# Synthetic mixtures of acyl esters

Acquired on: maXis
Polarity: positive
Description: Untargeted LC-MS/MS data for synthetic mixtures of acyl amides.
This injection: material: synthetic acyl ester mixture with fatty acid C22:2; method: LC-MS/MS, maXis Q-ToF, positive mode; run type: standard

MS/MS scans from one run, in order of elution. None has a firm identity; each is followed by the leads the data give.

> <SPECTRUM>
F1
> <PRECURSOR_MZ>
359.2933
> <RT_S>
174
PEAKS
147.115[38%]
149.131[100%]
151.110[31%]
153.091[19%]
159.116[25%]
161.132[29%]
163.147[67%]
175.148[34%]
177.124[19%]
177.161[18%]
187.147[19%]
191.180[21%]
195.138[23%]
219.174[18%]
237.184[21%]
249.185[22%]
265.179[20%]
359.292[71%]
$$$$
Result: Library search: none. No formula scored well. Low-mass fragments fit 159.116 C12H15+.

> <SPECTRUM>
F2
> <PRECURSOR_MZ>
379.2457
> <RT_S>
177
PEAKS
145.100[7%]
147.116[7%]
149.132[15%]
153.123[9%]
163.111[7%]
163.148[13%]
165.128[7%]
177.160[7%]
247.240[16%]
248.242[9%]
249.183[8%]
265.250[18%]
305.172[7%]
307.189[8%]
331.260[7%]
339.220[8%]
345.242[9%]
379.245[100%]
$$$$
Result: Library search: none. No formula scored well. Low-mass fragments fit 165.128 C11H17O+, 163.111 C11H15O+.

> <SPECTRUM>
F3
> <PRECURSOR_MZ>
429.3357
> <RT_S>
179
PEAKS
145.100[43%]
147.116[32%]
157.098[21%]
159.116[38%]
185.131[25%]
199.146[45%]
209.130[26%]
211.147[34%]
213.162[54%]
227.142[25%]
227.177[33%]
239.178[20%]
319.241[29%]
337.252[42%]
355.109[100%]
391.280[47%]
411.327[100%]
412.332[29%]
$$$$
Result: Ion formula C28H45O3+; adduct and structure open. A better scan would help confirm this.

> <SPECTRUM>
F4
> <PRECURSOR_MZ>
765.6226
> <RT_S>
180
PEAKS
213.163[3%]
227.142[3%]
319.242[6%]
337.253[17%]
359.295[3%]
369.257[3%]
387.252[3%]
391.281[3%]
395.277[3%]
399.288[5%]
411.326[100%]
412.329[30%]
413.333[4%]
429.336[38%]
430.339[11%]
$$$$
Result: Tentative composition C46H85O8+.
Fragment ions: m/z 319.242 C24H31+; m/z 337.253 C24H33O+; m/z 399.288 C26H39O3+; m/z 411.326 C28H43O2+

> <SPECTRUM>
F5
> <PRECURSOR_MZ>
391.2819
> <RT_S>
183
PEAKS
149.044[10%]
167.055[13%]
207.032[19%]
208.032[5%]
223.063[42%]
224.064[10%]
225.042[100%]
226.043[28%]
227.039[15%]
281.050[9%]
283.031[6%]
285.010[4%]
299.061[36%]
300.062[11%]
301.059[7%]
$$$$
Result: Reads as siloxane background ion.

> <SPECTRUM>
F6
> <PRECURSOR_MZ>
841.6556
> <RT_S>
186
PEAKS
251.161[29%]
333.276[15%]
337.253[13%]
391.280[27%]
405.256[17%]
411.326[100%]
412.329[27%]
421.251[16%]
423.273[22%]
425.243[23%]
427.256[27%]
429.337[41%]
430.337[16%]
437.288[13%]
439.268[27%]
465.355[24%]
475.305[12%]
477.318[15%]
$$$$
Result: Tentative composition C52H89O8+.
Fragment ions: m/z 337.253 C24H33O+; m/z 405.256 C31H33+; m/z 411.326 C28H43O2+; m/z 421.251 C31H33O+; m/z 423.273 C24H39O6+; m/z 429.337 C28H45O3+; m/z 437.288 C25H41O6+; m/z 439.268 C24H39O7+; m/z 465.355 C28H49O5+; m/z 475.305 C28H43O6+; m/z 477.318 C28H45O6+

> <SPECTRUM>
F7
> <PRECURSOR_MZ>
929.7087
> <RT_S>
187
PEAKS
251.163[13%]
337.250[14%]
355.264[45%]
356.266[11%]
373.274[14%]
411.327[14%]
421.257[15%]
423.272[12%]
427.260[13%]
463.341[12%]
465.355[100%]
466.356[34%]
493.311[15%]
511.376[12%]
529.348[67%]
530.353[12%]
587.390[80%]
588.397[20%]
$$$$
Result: Tentative composition C56H97O10+. Another ion of the same compound would help confirm this.

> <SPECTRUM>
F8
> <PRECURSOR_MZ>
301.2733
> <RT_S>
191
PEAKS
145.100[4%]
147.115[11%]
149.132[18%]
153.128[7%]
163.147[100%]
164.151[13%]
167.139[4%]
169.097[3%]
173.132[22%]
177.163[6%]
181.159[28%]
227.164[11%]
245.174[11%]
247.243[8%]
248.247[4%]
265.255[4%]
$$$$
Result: Ion C18H37O3+, likely [M+H]+ of C18H36O3; structure open.

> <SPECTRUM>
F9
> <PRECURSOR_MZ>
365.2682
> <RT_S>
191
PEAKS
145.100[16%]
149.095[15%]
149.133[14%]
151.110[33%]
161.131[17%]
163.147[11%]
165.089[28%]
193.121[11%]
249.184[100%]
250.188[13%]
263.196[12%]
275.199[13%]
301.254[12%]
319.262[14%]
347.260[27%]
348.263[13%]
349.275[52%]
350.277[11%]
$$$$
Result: Ion C22H37O4+, likely [M+H]+ of C22H36O4; structure open.

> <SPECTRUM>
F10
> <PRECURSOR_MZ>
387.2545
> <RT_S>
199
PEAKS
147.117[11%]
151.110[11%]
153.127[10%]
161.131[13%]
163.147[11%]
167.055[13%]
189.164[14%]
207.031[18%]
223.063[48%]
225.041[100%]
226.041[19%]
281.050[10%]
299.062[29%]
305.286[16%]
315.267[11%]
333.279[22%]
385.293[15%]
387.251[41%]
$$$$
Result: Reads as siloxane background ion.

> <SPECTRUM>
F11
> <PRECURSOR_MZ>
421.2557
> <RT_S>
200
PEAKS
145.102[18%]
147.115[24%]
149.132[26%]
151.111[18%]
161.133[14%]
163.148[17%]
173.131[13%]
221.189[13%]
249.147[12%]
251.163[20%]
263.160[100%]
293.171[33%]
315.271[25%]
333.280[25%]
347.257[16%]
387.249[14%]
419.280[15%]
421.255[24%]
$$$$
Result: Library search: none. Candidate ion formulas, none certain: C22H38NaO6+ (72% of fragment height).

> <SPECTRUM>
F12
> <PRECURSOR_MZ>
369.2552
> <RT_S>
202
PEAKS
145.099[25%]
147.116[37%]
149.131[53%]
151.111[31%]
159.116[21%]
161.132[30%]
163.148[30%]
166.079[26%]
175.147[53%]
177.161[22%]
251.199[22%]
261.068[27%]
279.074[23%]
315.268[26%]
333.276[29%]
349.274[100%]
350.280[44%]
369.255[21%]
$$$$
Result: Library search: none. No formula scored well.

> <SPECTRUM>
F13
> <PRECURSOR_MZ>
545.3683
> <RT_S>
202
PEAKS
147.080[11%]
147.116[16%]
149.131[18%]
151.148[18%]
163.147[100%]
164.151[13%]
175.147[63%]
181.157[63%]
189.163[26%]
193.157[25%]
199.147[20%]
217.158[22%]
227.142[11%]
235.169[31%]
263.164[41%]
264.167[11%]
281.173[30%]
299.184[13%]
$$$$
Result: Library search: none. No formula scored well. Low-mass fragments fit 151.148 C11H19+.

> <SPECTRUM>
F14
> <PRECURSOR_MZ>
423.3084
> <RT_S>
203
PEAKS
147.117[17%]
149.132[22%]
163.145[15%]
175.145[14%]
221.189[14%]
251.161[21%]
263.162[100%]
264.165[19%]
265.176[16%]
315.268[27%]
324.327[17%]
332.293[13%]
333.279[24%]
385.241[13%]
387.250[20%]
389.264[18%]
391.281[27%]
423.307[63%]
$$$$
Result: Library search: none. No formula scored well. Neutral losses: CH4O to 391.281.

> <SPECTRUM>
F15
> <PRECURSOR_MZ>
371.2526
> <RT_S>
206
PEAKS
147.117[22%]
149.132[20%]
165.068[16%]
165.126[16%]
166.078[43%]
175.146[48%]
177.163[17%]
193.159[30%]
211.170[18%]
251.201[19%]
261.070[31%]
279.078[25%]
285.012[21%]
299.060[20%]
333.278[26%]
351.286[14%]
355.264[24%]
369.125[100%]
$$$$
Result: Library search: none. No formula scored well.

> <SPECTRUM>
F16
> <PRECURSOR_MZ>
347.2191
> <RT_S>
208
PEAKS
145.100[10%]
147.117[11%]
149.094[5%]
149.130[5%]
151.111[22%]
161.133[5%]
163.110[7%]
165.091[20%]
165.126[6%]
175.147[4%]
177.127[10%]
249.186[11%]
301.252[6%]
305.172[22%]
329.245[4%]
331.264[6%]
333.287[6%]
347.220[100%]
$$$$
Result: Tentative composition C19H32NaO4+.
Chance of each structure for C19H32O4 [M+Na]+: 35% Protolichesterinic acid, C=C1C(=O)OC(CCCCCCCCCCCCC)C1C(=O)O; 65% none of these
Fragment ions: m/z 149.094 C8H14NaO+; m/z 165.091 C10H13O2+; m/z 165.126 C11H17O+; m/z 177.127 C12H17O+; m/z 305.172 C16H26NaO4+ (loss of C3H6); m/z 347.220 C19H32NaO4+ (precursor)

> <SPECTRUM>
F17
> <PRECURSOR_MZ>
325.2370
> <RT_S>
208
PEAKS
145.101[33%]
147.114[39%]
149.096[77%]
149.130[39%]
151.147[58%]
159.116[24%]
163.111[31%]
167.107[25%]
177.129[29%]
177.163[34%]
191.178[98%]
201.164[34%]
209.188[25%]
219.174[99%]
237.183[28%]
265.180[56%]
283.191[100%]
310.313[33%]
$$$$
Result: Tentative composition C19H33O4+.
Fragment ions: m/z 149.096 C10H13O+; m/z 151.147 C11H19+; m/z 159.116 C12H15+; m/z 163.111 C11H15O+; m/z 167.107 C10H15O2+; m/z 191.178 C14H23+; m/z 219.174 C15H23O+; m/z 265.180 C16H25O3+ (loss of C3H8O); m/z 283.191 C16H27O4+ (loss of C3H6)

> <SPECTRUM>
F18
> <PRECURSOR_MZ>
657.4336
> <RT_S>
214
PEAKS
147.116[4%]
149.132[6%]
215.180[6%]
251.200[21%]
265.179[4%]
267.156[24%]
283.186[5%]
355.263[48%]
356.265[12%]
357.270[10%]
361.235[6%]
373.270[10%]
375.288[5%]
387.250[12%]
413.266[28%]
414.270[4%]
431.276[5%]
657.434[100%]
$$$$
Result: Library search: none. No formula scored well.

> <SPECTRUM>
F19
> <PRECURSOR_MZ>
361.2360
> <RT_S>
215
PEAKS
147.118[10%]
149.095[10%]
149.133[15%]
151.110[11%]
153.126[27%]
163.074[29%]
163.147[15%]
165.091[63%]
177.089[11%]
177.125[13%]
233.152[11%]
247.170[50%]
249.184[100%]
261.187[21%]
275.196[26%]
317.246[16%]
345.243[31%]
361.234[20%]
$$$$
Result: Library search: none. No formula scored well. Neutral losses: CO2 to 317.246.

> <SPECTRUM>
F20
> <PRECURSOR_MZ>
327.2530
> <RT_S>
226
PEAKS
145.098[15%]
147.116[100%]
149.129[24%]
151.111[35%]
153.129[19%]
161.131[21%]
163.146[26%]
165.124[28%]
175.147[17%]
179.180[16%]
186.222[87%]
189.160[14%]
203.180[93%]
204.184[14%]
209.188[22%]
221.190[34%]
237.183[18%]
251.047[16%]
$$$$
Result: Ion C19H35O4+, likely [M+H]+ of C19H34O4; structure open.

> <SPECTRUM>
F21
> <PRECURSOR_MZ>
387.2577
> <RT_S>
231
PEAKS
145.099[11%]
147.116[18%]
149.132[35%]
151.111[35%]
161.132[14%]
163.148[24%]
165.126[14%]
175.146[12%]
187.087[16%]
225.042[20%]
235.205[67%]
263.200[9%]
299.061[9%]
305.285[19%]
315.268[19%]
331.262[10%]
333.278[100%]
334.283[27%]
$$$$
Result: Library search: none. No formula scored well.

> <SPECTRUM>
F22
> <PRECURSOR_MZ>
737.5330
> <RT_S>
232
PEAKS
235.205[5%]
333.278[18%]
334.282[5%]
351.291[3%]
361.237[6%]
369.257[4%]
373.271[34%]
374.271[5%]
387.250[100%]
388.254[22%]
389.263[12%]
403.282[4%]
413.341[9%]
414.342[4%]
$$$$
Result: Tentative composition C44H74NaO7+.
Fragment ions: m/z 235.205 C16H27O+; m/z 361.237 C22H33O4+; m/z 387.250 C22H36NaO4+; m/z 403.282 C23H40NaO4+; m/z 413.341 C28H45O2+

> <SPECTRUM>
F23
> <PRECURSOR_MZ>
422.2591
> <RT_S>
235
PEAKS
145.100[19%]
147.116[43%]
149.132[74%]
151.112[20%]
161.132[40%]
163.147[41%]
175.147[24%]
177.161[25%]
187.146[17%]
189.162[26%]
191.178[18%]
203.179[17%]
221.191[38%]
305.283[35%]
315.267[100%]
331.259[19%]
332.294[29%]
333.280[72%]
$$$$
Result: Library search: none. No formula scored well.

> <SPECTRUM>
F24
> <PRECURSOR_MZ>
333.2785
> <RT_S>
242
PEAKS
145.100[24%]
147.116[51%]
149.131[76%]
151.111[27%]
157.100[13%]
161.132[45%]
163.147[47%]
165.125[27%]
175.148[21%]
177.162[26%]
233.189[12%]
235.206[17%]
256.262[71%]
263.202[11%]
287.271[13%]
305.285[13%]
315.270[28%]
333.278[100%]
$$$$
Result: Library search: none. No formula scored well.

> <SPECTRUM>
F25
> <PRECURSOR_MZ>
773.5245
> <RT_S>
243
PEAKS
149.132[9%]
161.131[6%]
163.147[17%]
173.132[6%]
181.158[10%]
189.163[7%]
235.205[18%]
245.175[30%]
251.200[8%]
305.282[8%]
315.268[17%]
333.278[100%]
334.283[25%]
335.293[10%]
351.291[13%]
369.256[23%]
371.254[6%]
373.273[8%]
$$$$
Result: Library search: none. No formula scored well. Low-mass fragments fit 173.132 C13H17+.
